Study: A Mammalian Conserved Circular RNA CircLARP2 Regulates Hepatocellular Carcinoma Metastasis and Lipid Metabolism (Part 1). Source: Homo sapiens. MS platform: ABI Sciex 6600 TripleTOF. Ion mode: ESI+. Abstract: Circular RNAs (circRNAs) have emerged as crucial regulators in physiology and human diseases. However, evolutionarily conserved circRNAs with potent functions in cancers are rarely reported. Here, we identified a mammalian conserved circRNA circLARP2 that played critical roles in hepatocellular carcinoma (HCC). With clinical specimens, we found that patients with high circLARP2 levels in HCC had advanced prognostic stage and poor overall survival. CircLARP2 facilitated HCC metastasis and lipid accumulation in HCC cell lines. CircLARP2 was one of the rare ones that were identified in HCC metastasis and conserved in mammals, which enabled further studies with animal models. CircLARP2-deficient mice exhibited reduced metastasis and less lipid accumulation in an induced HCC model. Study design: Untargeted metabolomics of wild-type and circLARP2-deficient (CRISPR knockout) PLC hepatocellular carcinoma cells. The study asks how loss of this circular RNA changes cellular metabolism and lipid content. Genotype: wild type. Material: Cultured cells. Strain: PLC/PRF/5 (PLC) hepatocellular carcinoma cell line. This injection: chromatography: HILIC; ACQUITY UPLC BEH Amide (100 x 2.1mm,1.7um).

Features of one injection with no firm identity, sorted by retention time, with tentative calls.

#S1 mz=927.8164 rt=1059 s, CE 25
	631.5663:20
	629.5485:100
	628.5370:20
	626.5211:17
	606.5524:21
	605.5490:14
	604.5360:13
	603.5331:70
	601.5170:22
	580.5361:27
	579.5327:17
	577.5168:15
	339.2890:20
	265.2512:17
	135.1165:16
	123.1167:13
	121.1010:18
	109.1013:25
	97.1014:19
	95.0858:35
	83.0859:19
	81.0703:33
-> Composition C59H108NO6+; not identified further. The selected precursor is its M+1 isotope peak.

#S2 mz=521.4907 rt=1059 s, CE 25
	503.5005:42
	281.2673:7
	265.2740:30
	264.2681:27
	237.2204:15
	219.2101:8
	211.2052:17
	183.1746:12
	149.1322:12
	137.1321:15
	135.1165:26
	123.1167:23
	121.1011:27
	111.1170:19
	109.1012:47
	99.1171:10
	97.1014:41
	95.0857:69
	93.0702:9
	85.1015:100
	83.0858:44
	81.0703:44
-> Fragments with one fitting formula: 149.1322 C11H17+, 137.1321 C10H17+, 135.1165 C10H15+, 123.1167 C9H15+, 121.1011 C9H13+, 111.1170 C8H15+, 109.1012 C8H13+, 99.1171 C7H15+, 97.1014 C7H13+, 95.0857 C7H11+, 93.0702 C7H9+, 85.1015 C6H13+, 83.0858 C6H11+, 81.0703 C6H9+. Tentative formulas, best first: C34H65O3+ (80% of fragment height). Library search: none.

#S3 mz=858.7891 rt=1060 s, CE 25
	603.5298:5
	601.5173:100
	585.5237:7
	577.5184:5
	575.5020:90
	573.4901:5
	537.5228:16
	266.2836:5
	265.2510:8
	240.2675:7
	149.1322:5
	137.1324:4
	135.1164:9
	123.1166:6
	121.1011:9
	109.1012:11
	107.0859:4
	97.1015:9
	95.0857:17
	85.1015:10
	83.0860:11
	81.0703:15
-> Composition C55H104NO5+; not identified further.
Peak assignments: 81.0703: C6H9+; 83.0860: C6H11+; 85.1015: C6H13+; 95.0857: C7H11+; 97.1015: C7H13+; 109.1012: C8H13+; 121.1011: C9H13+; 123.1166: C9H15+; 135.1164: C10H15+; 149.1322: C11H17+; 266.2836: C18H36N+; 537.5228: C35H69O3+; 575.5020: C37H67O4+; 577.5184: C37H69O4+; 585.5237: C39H69O3+

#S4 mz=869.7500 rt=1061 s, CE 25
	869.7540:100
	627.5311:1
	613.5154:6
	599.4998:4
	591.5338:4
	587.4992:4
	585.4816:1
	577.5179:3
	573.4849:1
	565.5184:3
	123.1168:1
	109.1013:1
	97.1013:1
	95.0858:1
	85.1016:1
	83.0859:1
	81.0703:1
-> Fragments with one fitting formula: 123.1168 C9H15+, 109.1013 C8H13+, 97.1013 C7H13+, 95.0858 C7H11+, 85.1016 C6H13+, 83.0859 C6H11+, 81.0703 C6H9+. No confident formula. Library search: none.

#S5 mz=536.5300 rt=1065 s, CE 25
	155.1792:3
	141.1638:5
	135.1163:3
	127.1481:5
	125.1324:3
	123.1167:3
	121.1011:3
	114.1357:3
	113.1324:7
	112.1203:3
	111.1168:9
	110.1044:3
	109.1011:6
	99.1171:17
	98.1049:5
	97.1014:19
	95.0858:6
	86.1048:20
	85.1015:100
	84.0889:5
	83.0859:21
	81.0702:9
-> Fragments with one fitting formula: 113.1324 C8H17+, 111.1168 C8H15+, 109.1011 C8H13+, 99.1171 C7H15+, 97.1014 C7H13+, 95.0858 C7H11+, 85.1015 C6H13+, 83.0859 C6H11+, 81.0702 C6H9+. No confident formula. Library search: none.

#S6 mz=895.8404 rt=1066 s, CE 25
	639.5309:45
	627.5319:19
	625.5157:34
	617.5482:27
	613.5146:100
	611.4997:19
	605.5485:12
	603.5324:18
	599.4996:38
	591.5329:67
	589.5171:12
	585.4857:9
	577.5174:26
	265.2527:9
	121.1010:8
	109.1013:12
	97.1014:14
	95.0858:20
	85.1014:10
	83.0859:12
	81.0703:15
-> Fragments with one fitting formula: 121.1010 C9H13+, 109.1013 C8H13+, 97.1014 C7H13+, 95.0858 C7H11+, 85.1014 C6H13+, 83.0859 C6H11+, 81.0703 C6H9+. No confident formula. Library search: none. The spectrum may be mixed.

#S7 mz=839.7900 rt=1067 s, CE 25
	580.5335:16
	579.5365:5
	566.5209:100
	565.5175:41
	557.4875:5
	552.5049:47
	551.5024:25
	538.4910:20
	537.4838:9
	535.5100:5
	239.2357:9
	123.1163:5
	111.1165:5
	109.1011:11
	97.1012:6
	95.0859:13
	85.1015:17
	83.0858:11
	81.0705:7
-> Composition C52H104NO6+; not identified further. The selected precursor is its M+1 isotope peak. The spectrum may be mixed.

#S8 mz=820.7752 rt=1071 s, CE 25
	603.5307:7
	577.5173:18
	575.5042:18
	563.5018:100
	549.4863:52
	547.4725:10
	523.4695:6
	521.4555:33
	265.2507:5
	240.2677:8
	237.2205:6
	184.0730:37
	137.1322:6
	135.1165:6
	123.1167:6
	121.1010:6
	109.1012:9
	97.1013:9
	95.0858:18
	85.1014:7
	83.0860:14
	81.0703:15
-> Fragments with one fitting formula: 137.1322 C10H17+, 135.1165 C10H15+, 123.1167 C9H15+, 121.1010 C9H13+, 109.1012 C8H13+, 97.1013 C7H13+, 95.0858 C7H11+, 85.1014 C6H13+, 83.0860 C6H11+, 81.0703 C6H9+. No confident formula. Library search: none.

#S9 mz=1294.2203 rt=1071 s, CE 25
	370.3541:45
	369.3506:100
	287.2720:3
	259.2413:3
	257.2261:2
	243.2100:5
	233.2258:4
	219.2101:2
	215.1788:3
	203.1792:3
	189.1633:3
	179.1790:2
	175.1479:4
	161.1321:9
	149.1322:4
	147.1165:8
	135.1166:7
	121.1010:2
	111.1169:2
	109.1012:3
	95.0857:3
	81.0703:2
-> Fragments with one fitting formula: 161.1321 C12H17+, 147.1165 C11H15+, 135.1166 C10H15+. No confident formula. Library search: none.

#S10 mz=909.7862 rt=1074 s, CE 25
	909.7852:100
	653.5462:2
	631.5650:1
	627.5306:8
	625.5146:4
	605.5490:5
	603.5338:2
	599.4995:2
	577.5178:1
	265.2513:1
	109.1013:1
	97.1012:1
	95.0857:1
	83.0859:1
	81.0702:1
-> Composition C57H106NaO6+; not identified further.
Peak assignments: 81.0702: C6H9+; 83.0859: C6H11+; 95.0857: C7H11+; 97.1012: C7H13+; 109.1013: C8H13+; 265.2513: C16H34NaO+; 599.4995: C37H68NaO4+; 909.7852: C57H106NaO6+ (precursor)

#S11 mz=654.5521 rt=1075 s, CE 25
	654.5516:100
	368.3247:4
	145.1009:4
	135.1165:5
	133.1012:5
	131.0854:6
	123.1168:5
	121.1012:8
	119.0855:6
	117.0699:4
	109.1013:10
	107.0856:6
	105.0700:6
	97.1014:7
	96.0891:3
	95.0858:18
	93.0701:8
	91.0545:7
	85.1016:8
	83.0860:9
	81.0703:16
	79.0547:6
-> Best ion formula, uncertain: C43H73O4+. The selected precursor is its M+1 isotope peak.

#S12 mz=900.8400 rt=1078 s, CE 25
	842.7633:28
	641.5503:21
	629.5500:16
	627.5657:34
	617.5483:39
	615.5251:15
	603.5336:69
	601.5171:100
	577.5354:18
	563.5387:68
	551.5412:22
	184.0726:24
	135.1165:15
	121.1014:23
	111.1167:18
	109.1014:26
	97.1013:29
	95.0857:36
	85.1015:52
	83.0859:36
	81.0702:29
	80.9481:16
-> Fragments with one fitting formula: 135.1165 C10H15+, 121.1014 C9H13+, 111.1167 C8H15+, 109.1014 C8H13+, 97.1013 C7H13+, 95.0857 C7H11+, 85.1015 C6H13+, 83.0859 C6H11+, 81.0702 C6H9+. No confident formula. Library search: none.

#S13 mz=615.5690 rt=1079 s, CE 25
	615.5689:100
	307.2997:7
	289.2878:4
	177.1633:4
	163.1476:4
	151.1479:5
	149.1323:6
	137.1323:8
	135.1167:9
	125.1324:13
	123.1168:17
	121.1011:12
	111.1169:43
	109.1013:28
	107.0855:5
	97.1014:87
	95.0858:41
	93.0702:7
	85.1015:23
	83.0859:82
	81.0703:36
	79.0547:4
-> Best ion formula, uncertain: C41H75O3+.
Peak assignments: 79.0547: C6H7+; 81.0703: C6H9+; 83.0859: C6H11+; 85.1015: C6H13+; 93.0702: C7H9+; 95.0858: C7H11+; 97.1014: C7H13+; 107.0855: C8H11+; 109.1013: C8H13+; 111.1169: C8H15+; 121.1011: C9H13+; 123.1168: C9H15+; 125.1324: C9H17+; 135.1167: C10H15+; 137.1323: C10H17+; 149.1323: C11H17+; 151.1479: C11H19+; 163.1476: C12H19+; 177.1633: C13H21+; 307.2997: C21H39O+; 615.5689: C41H75O3+ (precursor)

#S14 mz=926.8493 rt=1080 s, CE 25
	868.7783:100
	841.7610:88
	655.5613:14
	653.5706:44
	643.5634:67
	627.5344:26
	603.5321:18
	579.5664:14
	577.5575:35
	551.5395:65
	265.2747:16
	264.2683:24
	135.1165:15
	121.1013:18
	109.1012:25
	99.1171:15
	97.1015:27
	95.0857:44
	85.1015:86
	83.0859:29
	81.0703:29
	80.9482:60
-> Best ion formula, uncertain: C60H112NO5+.
Peak assignments: 81.0703: C6H9+; 83.0859: C6H11+; 85.1015: C6H13+; 95.0857: C7H11+; 97.1015: C7H13+; 99.1171: C7H15+; 109.1012: C8H13+; 121.1013: C9H13+; 135.1165: C10H15+; 264.2683: C18H34N+; 551.5395: C36H71O3+; 577.5575: C38H73O3+; 627.5344: C41H71O4+; 868.7783: C56H102NO5+

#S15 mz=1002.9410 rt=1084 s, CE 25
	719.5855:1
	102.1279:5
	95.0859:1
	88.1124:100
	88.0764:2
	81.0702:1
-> Best ion formula, uncertain: C64H124NO6+. The call may need more than this one scan.

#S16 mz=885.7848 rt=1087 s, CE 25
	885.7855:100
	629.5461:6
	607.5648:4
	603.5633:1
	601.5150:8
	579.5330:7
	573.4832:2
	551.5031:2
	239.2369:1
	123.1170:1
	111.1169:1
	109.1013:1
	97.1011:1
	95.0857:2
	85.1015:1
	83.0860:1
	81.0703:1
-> Composition C55H106NaO6+; not identified further.
Peak assignments: 81.0703: C6H9+; 83.0860: C6H11+; 85.1015: C6H13+; 95.0857: C7H11+; 97.1011: C7H13+; 109.1013: C8H13+; 111.1169: C8H15+; 123.1170: C9H15+; 239.2369: C16H31O+; 579.5330: C35H72NaO4+; 885.7855: C55H106NaO6+ (precursor)

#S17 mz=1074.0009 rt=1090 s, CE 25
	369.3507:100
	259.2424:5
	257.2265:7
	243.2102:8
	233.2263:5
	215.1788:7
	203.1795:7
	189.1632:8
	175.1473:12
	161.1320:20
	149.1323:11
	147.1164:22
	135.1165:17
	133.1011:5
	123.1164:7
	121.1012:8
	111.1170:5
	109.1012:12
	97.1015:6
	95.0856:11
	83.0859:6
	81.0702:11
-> Fragments with one fitting formula: 149.1323 C11H17+, 147.1164 C11H15+, 135.1165 C10H15+, 133.1011 C10H13+, 123.1164 C9H15+, 121.1012 C9H13+, 109.1012 C8H13+, 97.1015 C7H13+, 95.0856 C7H11+, 83.0859 C6H11+, 81.0702 C6H9+. No confident formula. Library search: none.

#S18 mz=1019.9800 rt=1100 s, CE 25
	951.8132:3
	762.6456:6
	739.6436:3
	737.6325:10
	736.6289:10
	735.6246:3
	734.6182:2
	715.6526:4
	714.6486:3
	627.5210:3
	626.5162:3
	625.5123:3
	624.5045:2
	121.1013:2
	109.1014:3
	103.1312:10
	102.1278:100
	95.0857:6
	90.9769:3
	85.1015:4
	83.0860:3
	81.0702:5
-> Fragments with one fitting formula: 102.1278 C6H16N+, 95.0857 C7H11+. No confident formula. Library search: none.

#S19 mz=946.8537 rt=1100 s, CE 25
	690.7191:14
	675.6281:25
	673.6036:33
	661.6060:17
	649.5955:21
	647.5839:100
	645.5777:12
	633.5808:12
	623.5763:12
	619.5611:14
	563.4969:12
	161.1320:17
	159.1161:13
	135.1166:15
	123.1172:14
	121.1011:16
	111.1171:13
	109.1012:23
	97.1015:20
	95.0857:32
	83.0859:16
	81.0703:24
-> Fragments with one fitting formula: 135.1166 C10H15+, 123.1172 C9H15+, 121.1011 C9H13+, 111.1171 C8H15+, 109.1012 C8H13+, 97.1015 C7H13+, 95.0857 C7H11+, 83.0859 C6H11+, 81.0703 C6H9+. No confident formula. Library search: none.

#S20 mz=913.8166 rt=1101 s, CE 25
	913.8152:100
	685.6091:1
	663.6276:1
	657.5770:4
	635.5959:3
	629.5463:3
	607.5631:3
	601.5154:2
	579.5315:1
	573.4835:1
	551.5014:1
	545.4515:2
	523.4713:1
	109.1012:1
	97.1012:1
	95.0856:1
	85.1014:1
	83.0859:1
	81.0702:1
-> Composition C57H110NaO6+; not identified further.
Peak assignments: 81.0702: C6H9+; 83.0859: C6H11+; 85.1014: C6H13+; 95.0856: C7H11+; 97.1012: C7H13+; 109.1012: C8H13+; 551.5014: C33H68NaO4+; 579.5315: C35H72NaO4+; 601.5154: C37H70NaO4+; 607.5631: C37H76NaO4+; 685.6091: C43H82NaO4+; 913.8152: C57H110NaO6+ (precursor)

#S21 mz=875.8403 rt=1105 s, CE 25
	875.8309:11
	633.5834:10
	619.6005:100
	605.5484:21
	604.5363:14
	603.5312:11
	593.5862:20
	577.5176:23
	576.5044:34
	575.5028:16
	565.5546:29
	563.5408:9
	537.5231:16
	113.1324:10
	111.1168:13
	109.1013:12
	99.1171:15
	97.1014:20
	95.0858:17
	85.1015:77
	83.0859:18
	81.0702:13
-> Composition C57H111O5+; not identified further. Class: Glycerolipids.
Peak assignments: 81.0702: C6H9+; 83.0859: C6H11+; 85.1015: C6H13+; 95.0858: C7H11+; 97.1014: C7H13+; 99.1171: C7H15+; 109.1013: C8H13+; 111.1168: C8H15+; 113.1324: C8H17+; 537.5231: C35H69O3+; 563.5408: C37H71O3+; 565.5546: C37H73O3+; 577.5176: C37H69O4+; 593.5862: C39H77O3+; 633.5834: C41H77O4+

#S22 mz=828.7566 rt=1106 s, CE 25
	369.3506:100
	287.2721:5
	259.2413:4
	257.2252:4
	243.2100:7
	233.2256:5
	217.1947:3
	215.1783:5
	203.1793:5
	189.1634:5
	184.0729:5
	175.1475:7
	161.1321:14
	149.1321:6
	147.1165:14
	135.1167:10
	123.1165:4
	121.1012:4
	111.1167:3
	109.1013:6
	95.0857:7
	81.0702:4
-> Composition C57H98NO2+; not identified further.
